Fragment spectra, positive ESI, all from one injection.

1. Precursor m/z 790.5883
57.0704:25[C4H9+] 69.0702:3 71.0859:24[C5H11+] 73.0651:10[C4H9O+] 85.1014:17[C6H13+] 87.0442:12[C4H7O2+] 87.0466:3 89.0598:100[C4H9O2+] 90.0632:6 117.0913:4 133.0863:45[C6H13O3+] 177.1125:11[C8H17O4+] 190.0127:2 192.8993:3 216.2488:3 266.7440:3 452.0799:3 511.0794:3 644.7714:3 682.1735:3 726.2342:3
Likely formula C39H80O14 ([M+NH4]+, ion C39H84NO14+). Likely class: Organooxygen compounds. (p = 0.88). Observed at 372 s.
Candidates for C39H80O14 [M+NH4]+, with the chance of each: 0.26 CCCCCCCCCCCCCOCCOCCOCCOCCOCCOCCOCCOCCOCCOCCOCCOCCOCCO; 0.05 CC(C)CCCCCCCCCCOCCOCCOCCOCCOCCOCCOCCOCCOCCOCCOCCOCCOCCO; 0.69 something else

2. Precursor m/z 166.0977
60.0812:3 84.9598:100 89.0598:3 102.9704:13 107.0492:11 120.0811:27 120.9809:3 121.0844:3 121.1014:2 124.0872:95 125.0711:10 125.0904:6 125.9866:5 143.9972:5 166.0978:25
Likely formula C8H11N3O ([M+H]+, ion C8H12N3O+). Observed at 374 s.

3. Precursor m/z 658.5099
57.0704:19[C4H9+] 71.0859:20[C5H11+] 73.0651:4[C4H9O+] 85.1013:12[C6H13+] 87.0442:6[C4H7O2+] 89.0598:100[C4H9O2+] 90.0631:4 99.1169:2 117.0910:5[C6H13O2+] 131.0708:2 133.0862:54[C6H13O3+] 134.0894:2 177.1125:9[C8H17O4+]
[M+NH4]+ of C33H68O11; a weak lead is C13-Alcohol-10-ethoxylate, CCCCCCCCCCCCCOCCOCCOCCOCCOCCOCCOCCOCCOCCOCCO or something close to it. Likely class: Organooxygen compounds. (p = 0.52). Observed at 375 s.
Candidates for C33H68O11 [M+NH4]+, with the chance of each: 0.38 C13-Alcohol-10-ethoxylate, CCCCCCCCCCCCCOCCOCCOCCOCCOCCOCCOCCOCCOCCOCCO; 0.04 CC(C)CCCCCCCCCCOCCOCCOCCOCCOCCOCCOCCOCCOCCOCCO; 0.58 something else

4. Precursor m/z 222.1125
58.0656:50[C3H8N+] 59.0734:4 60.0813:3[C3H10N+] 72.9374:6 73.0286:4[C3H5O2+] 91.0542:13[C7H7+] 93.0699:12[C7H9+] 111.9684:4 112.9670:4 113.9639:42 119.0494:47[C8H7O+] 120.0528:4 121.0650:4[C8H9O+] 131.9746:7 135.0444:10[C8H7O2+ (loss of C4H9NO)] 139.9635:4 140.9619:10 141.9589:50 155.9747:5 158.9722:5 159.9693:25 163.0390:11[C9H7O3+ (loss of C3H9N)] 165.0549:14[C9H9O3+ (loss of C3H7N)] 177.9565:4 178.1229:49[C11H16NO+ (loss of CO2)] 179.1261:7 200.9727:7 222.1127:100[precursor]
Best ion formula, uncertain: C12H16NO3+. (p = 0.85). Observed at 376 s.

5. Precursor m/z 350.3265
57.0704:34[C4H9+] 71.0859:35[C5H11+] 85.1013:20[C6H13+] 89.0598:82 90.0631:3 90.9767:2 107.0704:4[C4H11O3+] 133.0862:16 151.0967:100[C6H15O4+] 152.1000:7 333.3003:7[C19H41O4+ (loss of NH3)]
[M+NH4]+ of C19H40O4; a weak lead is 2-[2-(2-tridecoxyethoxy)ethoxy]ethanol, CCCCCCCCCCCCCOCCOCCOCCO or something close to it. Likely class: Organooxygen compounds. (p = 0.59). Observed at 377 s.
Candidates for C19H40O4 [M+NH4]+, with the chance of each: 0.59 2-[2-(2-tridecoxyethoxy)ethoxy]ethanol, CCCCCCCCCCCCCOCCOCCOCCO; 0.07 2-[2-[2-(11-methyldodecoxy)ethoxy]ethoxy]ethanol, CC(C)CCCCCCCCCCOCCOCCOCCO; 0.34 something else

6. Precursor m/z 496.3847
57.0704:22[C4H9+] 59.0495:10[C3H7O+] 71.0859:30[C5H11+] 85.1013:11[C6H13+] 87.0442:38[C4H7O2+] 89.0598:87[C4H9O2+] 91.8915:8 95.0856:5[C7H11+] 103.0391:100[C4H7O3+] 103.0755:18[C5H11O2+] 109.0047:5 111.1170:5[C8H15+] 131.0706:14[C6H11O3+] 133.0861:44[C6H13O3+] 140.0811:4 147.0655:8[C6H11O4+] 147.1018:8[C7H15O3+] 163.0965:8[C7H15O4+] 175.0968:14[C8H15O4+] 177.1123:18[C8H17O4+] 251.1493:9[C11H23O6+] 279.1444:6 283.1754:8[C12H27O7+] 295.0563:5 297.1535:20 298.1590:5 392.6872:5 407.1369:6
[M+NH4]+ of C25H50O8; a weak lead is CCCCCCCCCCCCCOCCOCCOCCOCCOCCOCC(=O)O or something close to it. Likely class: Carboxylic acids and derivatives. (p = 0.58). Observed at 378 s.
Candidates for C25H50O8 [M+NH4]+, with the chance of each: 0.58 CCCCCCCCCCCCCOCCOCCOCCOCCOCCOCC(=O)O; 0.42 something else

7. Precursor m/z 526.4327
57.0704:15[C4H9+] 71.0859:13[C5H11+] 73.0651:2 85.1013:10[C6H13+] 87.0441:4 89.0598:100 90.0631:4 133.0862:66 134.0897:4 177.1124:14 221.1387:3 239.1492:2 327.2014:18[C14H31O8+] 328.2040:3
[M+NH4]+ of C27H56O8; a weak lead is CCCCCCCCCCCCCOCCOCCOCCOCCOCCOCCOCCO or something close to it. Likely class: Organooxygen compounds. (p = 0.70). Observed at 380 s.
Candidates for C27H56O8 [M+NH4]+, with the chance of each: 0.70 CCCCCCCCCCCCCOCCOCCOCCOCCOCCOCCOCCO; 0.04 CC(C)CCCCCCCCCCOCCOCCOCCOCCOCCOCCOCCO; 0.26 something else

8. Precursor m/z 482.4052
57.0704:13[C4H9+] 71.0858:12[C5H11+] 85.1013:10[C6H13+] 87.0443:2 89.0598:100 90.0632:5 133.0862:61 134.0895:4 177.1124:14 195.1232:4[C8H19O5+] 239.1490:4 283.1752:40[C12H27O7+] 284.1787:5 465.3790:3
Likely formula C25H52O7 ([M+NH4]+, ion C25H56NO7+). Likely class: Organooxygen compounds. (p = 0.87). Observed at 382 s.
Candidates for C25H52O7 [M+NH4]+, with the chance of each: 0.27 CCCCCCCCCCCCCOCCOCCOCCOCCOCCOCCO; 0.08 CCCCCCCCCCCC(C)OCCOCCOCCOCCOCCOCCO (in silico); 0.65 something else

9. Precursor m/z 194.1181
58.0656:15[C3H8N+] 60.0449:6[C2H6NO+] 73.0286:2[C3H5O2+] 80.1072:2 89.0598:33 91.8912:3 93.0699:5[C7H9+] 107.0856:4[C8H11+ (loss of C3H5NO2)] 113.9636:3 133.0861:7 135.0444:48[C8H7O2+ (loss of C3H9N)] 135.1171:49[C10H15+ (loss of CHNO2)] 136.0479:3 136.1204:2 137.0962:2[C9H13O+ (loss of C2H3NO)] 151.0967:2 152.1439:3 154.1228:8 194.1181:100[precursor]
Best ion formula, uncertain: C11H16NO2+. (p = 0.80). Observed at 382 s.
Candidates, with the chance of each: 0.30 (3-carboxyphenyl)methyl-trimethylazanium, C[N+](C)(C)Cc1cccc(C(=O)O)c1 as [M]+; 0.17 (4-carboxyphenyl)methyl-trimethylazanium, C[N+](C)(C)Cc1ccc(C(=O)O)cc1 as [M]+; 0.07 1,3-Benzodioxolylbutanamine, CCC(N)Cc1ccc2c(c1)OCO2 as [M+H]+; 0.46 something else

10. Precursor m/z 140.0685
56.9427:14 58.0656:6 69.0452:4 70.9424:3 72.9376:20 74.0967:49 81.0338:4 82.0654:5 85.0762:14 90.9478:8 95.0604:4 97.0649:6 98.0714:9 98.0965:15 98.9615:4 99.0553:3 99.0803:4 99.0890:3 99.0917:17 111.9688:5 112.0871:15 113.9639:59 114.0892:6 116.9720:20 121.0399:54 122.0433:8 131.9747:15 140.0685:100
Fragments with one fitting formula: 99.0553 C4H7N2O+, 98.0714 C4H8N3+, 95.0604 C5H7N2+, 69.0452 C3H5N2+, 58.0656 C3H8N+. No formula scored well. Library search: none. Observed at 383 s.

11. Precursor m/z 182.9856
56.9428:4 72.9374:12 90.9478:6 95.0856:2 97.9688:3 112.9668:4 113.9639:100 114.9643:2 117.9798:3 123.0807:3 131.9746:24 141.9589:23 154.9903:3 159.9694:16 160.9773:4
Likely inorganic or metal-containing ion. (p = 0.80). Observed at 384 s.

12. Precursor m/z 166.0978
80.9481:2 84.9599:61 102.9705:6 107.0494:8[C7H7O+ (loss of CH5N3)] 120.0811:27 121.0846:2 124.0873:100[C6H10N3+ (loss of C2H2O)] 125.0712:10[C6H9N2O+ (loss of C2H3N)] 125.0828:2 125.0905:5 125.9867:4 143.9971:3 148.0872:4 166.0978:30[precursor]
Likely formula C8H11N3O ([M+H]+, ion C8H12N3O+). (p = 0.77). Observed at 385 s.

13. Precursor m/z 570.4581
57.0704:18[C4H9+] 59.8929:5 63.9584:5 68.9462:6 71.0859:17[C5H11+] 85.1014:16[C6H13+] 87.0443:5[C4H7O2+] 87.8761:6 89.0598:100[C4H9O2+] 89.1011:5 102.8632:6 133.0863:77[C6H13O3+] 134.0899:7 160.9707:6 168.1468:5 177.1118:12[C8H17O4+] 339.7018:6 371.2297:15
[M+NH4]+ of C29H60O9; a weak lead is CCCCCCCCCCCCCOCCOCCOCCOCCOCCOCCOCCOCCO or something close to it. Likely class: Organooxygen compounds. (p = 0.53). Observed at 386 s.
Candidates for C29H60O9 [M+NH4]+, with the chance of each: 0.53 CCCCCCCCCCCCCOCCOCCOCCOCCOCCOCCOCCOCCO; 0.05 CC(C)CCCCCCCCCCOCCOCCOCCOCCOCCOCCOCCOCCO; 0.04 CCCCCCCCCCCC(C)OCCOCCOCCOCCOCCOCCOCCOCCO; 0.38 something else

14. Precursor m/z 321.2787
66.9590:6 67.0547:10[C5H7+] 69.0702:15[C5H9+] 79.0546:11[C6H7+] 81.0701:19[C6H9+] 87.0441:20[C4H7O2+] 90.9767:12 95.0492:11[C6H7O+] 95.0858:10[C7H11+] 107.9669:21 109.1013:14[C8H13+] 111.0262:7 113.0599:100[C6H9O2+] 114.0630:8 135.1170:9[C10H15+] 156.8483:7 169.0944:7 207.1863:7
Best ion formula, uncertain: C21H37O2+. (p = 0.73). Observed at 387 s.
Candidates for C21H36O2 [M+H]+, with the chance of each: 0.34 cyclopentyl 3,7,11-trimethyltrideca-2,4-dienoate, CCC(C)CCCC(C)CC=CC(C)=CC(=O)OC1CCCC1; 0.09 hexyl 3,7,11-trimethyldodeca-2,4,10-trienoate, CCCCCCOC(=O)C=C(C)C=CCC(C)CCC=C(C)C; 0.07 cyclohexyl 3,7,11-trimethyldodeca-2,4-dienoate, CC(C=CCC(C)CCCC(C)C)=CC(=O)OC1CCCCC1; 0.50 something else

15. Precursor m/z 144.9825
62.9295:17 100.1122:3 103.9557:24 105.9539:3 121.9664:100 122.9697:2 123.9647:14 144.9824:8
Likely inorganic or metal-containing ion. (p = 0.80). Observed at 387 s.

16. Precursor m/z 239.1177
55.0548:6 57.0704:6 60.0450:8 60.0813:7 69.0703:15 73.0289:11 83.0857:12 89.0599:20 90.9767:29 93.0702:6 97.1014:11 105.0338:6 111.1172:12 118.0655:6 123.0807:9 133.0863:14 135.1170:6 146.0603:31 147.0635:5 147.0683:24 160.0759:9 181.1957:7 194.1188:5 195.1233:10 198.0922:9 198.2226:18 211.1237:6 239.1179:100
Best ion formula, uncertain: C15H15N2O+. The call may need more than this one scan. Observed at 392 s.

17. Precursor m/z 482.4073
57.0704:14[C4H9+] 64.9778:17 71.0859:11[C5H11+] 83.0856:8[C6H11+] 85.1012:11[C6H13+] 89.0598:100 90.9742:5 90.9768:19 95.0857:6[C7H11+] 125.0598:4[C7H9O2+] 129.8395:5 133.0862:64 133.8812:5 134.0895:5 143.0706:14[C7H11O3+] 158.9641:10 177.1125:17 195.1232:8[C8H19O5+] 226.9519:5 267.8487:4 278.8947:6 283.1752:51[C12H27O7+] 311.9299:4 356.1079:5 371.9018:5 419.3522:5 475.9830:5 482.4008:5[precursor]
Likely formula C25H52O7 ([M+NH4]+, ion C25H56NO7+). (p = 0.84). Observed at 393 s.
Candidates for C25H52O7 [M+NH4]+, with the chance of each: 0.23 CCCCCCCCCCCCCOCCOCCOCCOCCOCCOCCO; 0.09 CCCCCCCCCCCC(C)OCCOCCOCCOCCOCCOCCO (in silico); 0.68 something else

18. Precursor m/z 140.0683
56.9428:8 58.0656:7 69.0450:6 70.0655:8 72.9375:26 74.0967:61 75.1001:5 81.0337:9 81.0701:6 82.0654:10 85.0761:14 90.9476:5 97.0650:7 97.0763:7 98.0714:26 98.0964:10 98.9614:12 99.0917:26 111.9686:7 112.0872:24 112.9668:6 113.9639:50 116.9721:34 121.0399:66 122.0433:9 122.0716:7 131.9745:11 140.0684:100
Fragments with one fitting formula: 98.0714 C4H8N3+, 70.0655 C4H8N+, 69.0450 C3H5N2+, 58.0656 C3H8N+. No formula scored well. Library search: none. Observed at 394 s.

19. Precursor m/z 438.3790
57.0703:9[C4H9+] 71.0858:12[C5H11+] 85.0859:3 85.1013:7[C6H13+] 89.0598:100 90.0629:4 90.9767:20 97.8849:3 98.9189:3 107.9670:4 113.1004:3 133.0862:60 141.9595:5 151.0968:8[C6H15O4+] 158.9640:10 171.8767:4 177.1124:13 180.9071:3 195.1234:6[C8H19O5+] 239.1489:62[C10H23O6+] 240.1527:8 252.0265:4 275.2756:4 421.3517:4
Likely formula C23H48O6 ([M+NH4]+, ion C23H52NO6+). Likely class: Organooxygen compounds. (p = 0.88). Observed at 394 s.
Candidates for C23H48O6 [M+NH4]+, with the chance of each: 0.13 2-[2-[2-[2-(2-tridecoxyethoxy)ethoxy]ethoxy]ethoxy]ethanol, CCCCCCCCCCCCCOCCOCCOCCOCCOCCO; 0.08 CCCCCCCCCCCC(C)OCCOCCOCCOCCOCCO (in silico); 0.03 CCCCCCCC(CCCCC)OCCOCCOCCOCCOCCO; 0.76 something else

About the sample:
Species: Homo sapiens
Mass spectrometer: Q Exactive
Study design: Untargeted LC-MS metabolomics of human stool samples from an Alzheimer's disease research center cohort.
Run details: material: stool
Dataset: U19 Stanford ADRC Samples
Accession: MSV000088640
